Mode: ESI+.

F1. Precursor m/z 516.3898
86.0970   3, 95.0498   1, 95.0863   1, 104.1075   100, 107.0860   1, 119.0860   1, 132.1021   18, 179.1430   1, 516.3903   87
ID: Assigned ions: 132.1021 C6H14NO2+, 104.1075 C5H14NO+. [M+H]+ of C28H53NO7; a weak lead is LDGCC 18:1, CCCCCCCCC=CCCCCCCCC(=O)OCC(O)COC(OCC[N+](C)(C)C)C(=O)[O-] or something close to it. Retention time: 10.5 min.
Structure candidates for C28H53NO7 [M+H]+, most likely first: 63% LDGCC 18:1, CCCCCCCCC=CCCCCCCCC(=O)OCC(O)COC(OCC[N+](C)(C)C)C(=O)[O-] | 37% not listed

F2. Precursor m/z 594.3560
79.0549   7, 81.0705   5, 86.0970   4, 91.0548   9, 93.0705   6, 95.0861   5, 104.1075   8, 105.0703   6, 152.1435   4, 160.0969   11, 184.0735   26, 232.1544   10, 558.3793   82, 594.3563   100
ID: Fragments with one fitting formula: 104.1075 C5H14NO+, 91.0548 C7H7+, 79.0549 C6H7+. Retention time: 10.5 min.

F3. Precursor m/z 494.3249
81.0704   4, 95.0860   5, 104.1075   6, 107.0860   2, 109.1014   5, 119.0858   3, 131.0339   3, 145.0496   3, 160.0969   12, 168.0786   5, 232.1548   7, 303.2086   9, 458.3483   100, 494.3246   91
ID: Fragments with one fitting formula: 109.1014 C8H13+, 104.1075 C5H14NO+, 95.0860 C7H11+. Retention time: 10.5 min.

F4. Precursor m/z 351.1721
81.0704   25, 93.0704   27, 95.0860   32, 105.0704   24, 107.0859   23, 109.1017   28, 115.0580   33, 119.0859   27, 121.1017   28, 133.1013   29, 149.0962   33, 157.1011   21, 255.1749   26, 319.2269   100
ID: Tentative composition C21H28KO2+. Another ion of the same compound would help confirm this. Retention time: 10.6 min.

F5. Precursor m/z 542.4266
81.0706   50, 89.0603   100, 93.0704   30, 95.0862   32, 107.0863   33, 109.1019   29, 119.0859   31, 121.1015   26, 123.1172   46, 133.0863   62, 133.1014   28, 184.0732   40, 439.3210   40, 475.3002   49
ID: Fragments with one fitting formula: 133.0863 C6H13O3+, 89.0603 C4H9O2+, 81.0706 C6H9+. Retention time: 10.6 min.

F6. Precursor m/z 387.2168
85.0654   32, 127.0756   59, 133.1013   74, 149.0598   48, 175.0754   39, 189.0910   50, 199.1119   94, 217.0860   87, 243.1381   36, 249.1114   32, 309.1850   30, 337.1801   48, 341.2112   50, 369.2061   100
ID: The ion is C23H31O5+. Retention time: 10.6 min.

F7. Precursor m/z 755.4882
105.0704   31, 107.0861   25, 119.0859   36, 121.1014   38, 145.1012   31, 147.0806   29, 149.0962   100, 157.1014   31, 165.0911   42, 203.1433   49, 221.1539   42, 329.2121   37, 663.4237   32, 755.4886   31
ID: Fragments with one fitting formula: 149.0962 C10H13O+, 121.1014 C9H13+, 119.0859 C9H11+. Retention time: 10.6 min.

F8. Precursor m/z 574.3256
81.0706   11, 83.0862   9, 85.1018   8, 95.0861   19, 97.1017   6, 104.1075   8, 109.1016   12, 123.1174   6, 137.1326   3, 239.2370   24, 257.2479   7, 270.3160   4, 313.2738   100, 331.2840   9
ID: The ion is C25H52NO11S+. Retention time: 10.6 min.

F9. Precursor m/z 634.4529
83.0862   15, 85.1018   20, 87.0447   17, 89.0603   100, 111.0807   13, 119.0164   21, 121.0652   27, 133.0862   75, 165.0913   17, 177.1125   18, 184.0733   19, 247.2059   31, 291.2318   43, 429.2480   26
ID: Tentatively Nonoxynol-9, CCCCCCCCCc1ccc(OCCOCCOCCOCCOCCOCCOCCOCCOCCO)cc1 (C33H60O10, [M+NH4]+). Retention time: 10.6 min.
Structure candidates for C33H60O10 [M+NH4]+, most likely first: 50% Nonoxynol-9, CCCCCCCCCc1ccc(OCCOCCOCCOCCOCCOCCOCCOCCOCCO)cc1 | 8% CCCCCCC(C)(C)c1ccc(OCCOCCOCCOCCOCCOCCOCCOCCOCCO)cc1 | 6% CCC(C)CC(C)(CC)c1ccc(OCCOCCOCCOCCOCCOCCOCCOCCOCCO)cc1 | 6% CCC(C)CCC(CC)c1ccc(OCCOCCOCCOCCOCCOCCOCCOCCOCCO)cc1 | 30% not listed

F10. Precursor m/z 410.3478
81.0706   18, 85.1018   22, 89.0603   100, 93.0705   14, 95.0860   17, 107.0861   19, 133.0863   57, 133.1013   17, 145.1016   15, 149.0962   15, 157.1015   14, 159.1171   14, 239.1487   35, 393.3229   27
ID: Precursor loses NH3 to 393.3229. [M+NH4]+ of C21H44O6; a weak lead is 2-[2-[2-[2-(2-undecoxyethoxy)ethoxy]ethoxy]ethoxy]ethanol, CCCCCCCCCCCOCCOCCOCCOCCOCCO or something close to it. A better scan would help confirm this. Retention time: 10.6 min.
Structure candidates for C21H44O6 [M+NH4]+, most likely first: 37% 2-[2-[2-[2-(2-undecoxyethoxy)ethoxy]ethoxy]ethoxy]ethanol, CCCCCCCCCCCOCCOCCOCCOCCOCCO | 63% not listed

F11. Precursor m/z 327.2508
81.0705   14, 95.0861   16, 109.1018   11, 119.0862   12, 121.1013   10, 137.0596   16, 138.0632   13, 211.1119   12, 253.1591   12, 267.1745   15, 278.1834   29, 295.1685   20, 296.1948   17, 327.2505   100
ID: The ion is C17H36NaO4+. Another ion of the same compound would help confirm this. Retention time: 10.7 min.

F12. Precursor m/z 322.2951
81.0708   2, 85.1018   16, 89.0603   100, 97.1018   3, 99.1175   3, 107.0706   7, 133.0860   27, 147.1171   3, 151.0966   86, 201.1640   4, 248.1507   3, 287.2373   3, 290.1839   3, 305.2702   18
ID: Precursor loses NH3 to 305.2702. Peaks explained: 305.2702 C17H37O4+, 151.0966 C6H15O4+, 107.0706 C4H11O3+, 85.1018 C6H13+. [M+NH4]+ of C17H36O4; a weak lead is 2-[2-(2-undecoxyethoxy)ethoxy]ethanol, CCCCCCCCCCCOCCOCCOCCO or something close to it. Likely class: Organooxygen compounds. Retention time: 10.7 min.
Structure candidates for C17H36O4 [M+NH4]+, most likely first: 68% 2-[2-(2-undecoxyethoxy)ethoxy]ethanol, CCCCCCCCCCCOCCOCCOCCO | 7% 2-[2-[2-(9-methyldecoxy)ethoxy]ethoxy]ethanol, CC(C)CCCCCCCCOCCOCCOCCO | 25% not listed

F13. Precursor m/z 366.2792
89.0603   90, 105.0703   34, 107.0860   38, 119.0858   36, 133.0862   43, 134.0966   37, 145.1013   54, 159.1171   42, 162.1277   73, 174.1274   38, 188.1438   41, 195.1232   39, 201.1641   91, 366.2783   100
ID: Fragments with one fitting formula: 145.1013 C11H13+, 133.0862 C6H13O3+, 89.0603 C4H9O2+. Retention time: 10.7 min.

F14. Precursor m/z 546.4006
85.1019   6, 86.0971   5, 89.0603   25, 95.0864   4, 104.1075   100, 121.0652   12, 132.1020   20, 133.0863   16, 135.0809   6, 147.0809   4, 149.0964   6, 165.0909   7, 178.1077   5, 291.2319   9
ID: Assigned ions: 178.1077 C7H16NO4+, 165.0909 C10H13O2+, 149.0964 C10H13O+, 135.0809 C9H11O+, 121.0652 C8H9O+, 85.1019 C6H13+. Tentative composition C29H56NO8+. Retention time: 10.7 min.

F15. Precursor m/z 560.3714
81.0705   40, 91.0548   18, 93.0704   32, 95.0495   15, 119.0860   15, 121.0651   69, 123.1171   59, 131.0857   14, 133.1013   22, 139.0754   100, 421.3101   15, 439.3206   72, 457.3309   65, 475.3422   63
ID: Fragments with one fitting formula: 123.1171 C9H15+, 121.0651 C8H9O+, 81.0705 C6H9+. Retention time: 10.7 min.

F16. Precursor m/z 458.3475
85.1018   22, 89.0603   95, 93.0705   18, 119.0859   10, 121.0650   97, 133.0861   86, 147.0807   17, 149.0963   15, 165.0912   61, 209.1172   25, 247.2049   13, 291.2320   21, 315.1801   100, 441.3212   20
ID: The ion is C25H48NO6+. Likely class: Benzene and substituted derivatives. Retention time: 10.7 min.

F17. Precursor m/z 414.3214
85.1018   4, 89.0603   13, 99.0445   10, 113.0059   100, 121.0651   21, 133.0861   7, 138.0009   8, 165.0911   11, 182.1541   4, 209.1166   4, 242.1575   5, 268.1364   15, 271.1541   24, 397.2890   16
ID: Likely formula C23H40O5 ([M+NH4]+, ion C23H44NO5+). Much of the strong signal is not assigned to this ion. Retention time: 10.7 min.

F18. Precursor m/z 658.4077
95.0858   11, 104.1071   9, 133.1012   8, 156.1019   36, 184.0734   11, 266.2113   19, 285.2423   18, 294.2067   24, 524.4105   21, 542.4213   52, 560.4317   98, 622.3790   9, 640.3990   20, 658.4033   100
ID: Precursor loses H2O to 640.3990, H3PO4 to 560.4317. Fragments with one fitting formula: 104.1071 C5H14NO+, 95.0858 C7H11+. Retention time: 10.7 min.

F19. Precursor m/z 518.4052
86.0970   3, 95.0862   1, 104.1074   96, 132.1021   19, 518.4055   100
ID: Assigned ions: 132.1021 C6H14NO2+, 104.1074 C5H14NO+. [M+H]+ of C28H55NO7; a weak lead is LDGCC 18:0, CCCCCCCCCCCCCCCCCC(=O)OCC(O)COC(OCC[N+](C)(C)C)C(=O)[O-] or something close to it. Retention time: 10.7 min.
Structure candidates for C28H55NO7 [M+H]+, most likely first: 61% LDGCC 18:0, CCCCCCCCCCCCCCCCCC(=O)OCC(O)COC(OCC[N+](C)(C)C)C(=O)[O-] | 39% not listed

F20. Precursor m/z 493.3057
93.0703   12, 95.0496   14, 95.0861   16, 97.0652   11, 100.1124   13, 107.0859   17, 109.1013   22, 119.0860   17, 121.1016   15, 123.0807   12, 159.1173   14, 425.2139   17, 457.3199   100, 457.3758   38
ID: Fragments with one fitting formula: 119.0860 C9H11+, 109.1013 C8H13+, 107.0859 C8H11+. Retention time: 10.7 min.

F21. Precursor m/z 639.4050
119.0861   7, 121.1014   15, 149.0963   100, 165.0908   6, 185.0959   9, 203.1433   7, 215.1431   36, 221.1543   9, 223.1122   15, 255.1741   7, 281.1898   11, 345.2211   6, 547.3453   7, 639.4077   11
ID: Tentative composition C42H55O5+. Retention time: 10.8 min.

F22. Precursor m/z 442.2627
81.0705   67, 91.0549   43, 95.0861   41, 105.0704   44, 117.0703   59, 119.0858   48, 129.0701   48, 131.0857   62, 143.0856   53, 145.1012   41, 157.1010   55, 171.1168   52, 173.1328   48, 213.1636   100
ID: Assigned ions: 213.1636 C16H21+, 131.0857 C10H11+, 117.0703 C9H9+, 81.0705 C6H9+. Likely formula C23H36O5S ([M+NH4]+, ion C23H40NO5S+). Retention time: 10.8 min.

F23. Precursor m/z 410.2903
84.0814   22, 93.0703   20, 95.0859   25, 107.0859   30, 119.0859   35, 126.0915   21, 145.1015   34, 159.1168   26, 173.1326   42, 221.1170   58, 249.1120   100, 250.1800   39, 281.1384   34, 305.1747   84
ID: Tentative composition C23H40NO5+. A better scan would help confirm this. Retention time: 10.8 min.

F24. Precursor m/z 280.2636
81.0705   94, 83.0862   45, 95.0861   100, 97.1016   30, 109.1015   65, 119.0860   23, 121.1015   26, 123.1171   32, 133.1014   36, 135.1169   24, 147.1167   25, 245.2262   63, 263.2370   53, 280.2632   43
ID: Precursor loses NH3 to 263.2370, H2O + NH3 to 245.2262. Likely the lipid FA 18:2 amide (C18H33NO, [M+H]+). Retention time: 10.8 min.

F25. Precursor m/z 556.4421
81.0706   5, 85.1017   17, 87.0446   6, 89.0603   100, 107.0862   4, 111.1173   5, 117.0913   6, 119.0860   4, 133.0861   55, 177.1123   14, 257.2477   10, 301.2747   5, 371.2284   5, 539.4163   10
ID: Peaks explained: 133.0861 C6H13O3+, 89.0603 C4H9O2+. [M+NH4]+ of C28H58O9; a weak lead is Octaethylene glycol monododecyl ether, CCCCCCCCCCCCOCCOCCOCCOCCOCCOCCOCCOCCO or something close to it. Likely class: Organooxygen compounds. Retention time: 10.8 min.
Structure candidates for C28H58O9 [M+NH4]+, most likely first: 57% Octaethylene glycol monododecyl ether, CCCCCCCCCCCCOCCOCCOCCOCCOCCOCCOCCOCCO | 43% not listed

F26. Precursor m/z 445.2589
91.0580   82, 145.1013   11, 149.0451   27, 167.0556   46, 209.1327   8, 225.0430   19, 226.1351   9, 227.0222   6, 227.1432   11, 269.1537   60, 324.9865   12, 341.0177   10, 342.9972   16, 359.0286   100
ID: Reads as siloxane background ion. Retention time: 10.8 min.

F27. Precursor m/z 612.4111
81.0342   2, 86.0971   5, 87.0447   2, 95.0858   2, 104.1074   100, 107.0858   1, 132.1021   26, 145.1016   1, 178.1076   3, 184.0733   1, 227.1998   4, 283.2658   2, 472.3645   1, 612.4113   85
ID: Fragments with one fitting formula: 132.1021 C6H14NO2+, 104.1074 C5H14NO+, 86.0971 C5H12N+. Candidate ion formulas, none certain: C33H58NO9+, score 0.75. Retention time: 10.8 min.

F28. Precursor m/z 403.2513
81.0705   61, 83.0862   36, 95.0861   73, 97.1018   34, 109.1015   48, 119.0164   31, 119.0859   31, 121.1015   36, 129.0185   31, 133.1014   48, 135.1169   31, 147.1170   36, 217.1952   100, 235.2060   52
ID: Fragments with one fitting formula: 133.1014 C10H13+, 95.0861 C7H11+, 81.0705 C6H9+. Retention time: 10.9 min.

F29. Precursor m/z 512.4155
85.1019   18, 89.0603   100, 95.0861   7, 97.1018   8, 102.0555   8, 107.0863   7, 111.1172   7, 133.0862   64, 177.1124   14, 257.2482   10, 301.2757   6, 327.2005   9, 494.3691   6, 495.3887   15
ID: [M+NH4]+ of C26H54O8; a weak lead is Dodecylheptaglycol, CCCCCCCCCCCCOCCOCCOCCOCCOCCOCCOCCO or something close to it. Likely class: Organooxygen compounds. Retention time: 10.9 min.
Structure candidates for C26H54O8 [M+NH4]+, most likely first: 67% Dodecylheptaglycol, CCCCCCCCCCCCOCCOCCOCCOCCOCCOCCOCCO | 33% not listed

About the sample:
Source given for the study: environmental samples
Mass spectrometer: Q Exactive
Extract: solid-phase extraction, PPL cartridge
Setting: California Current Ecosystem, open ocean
Material: seawater dissolved organic matter
Study: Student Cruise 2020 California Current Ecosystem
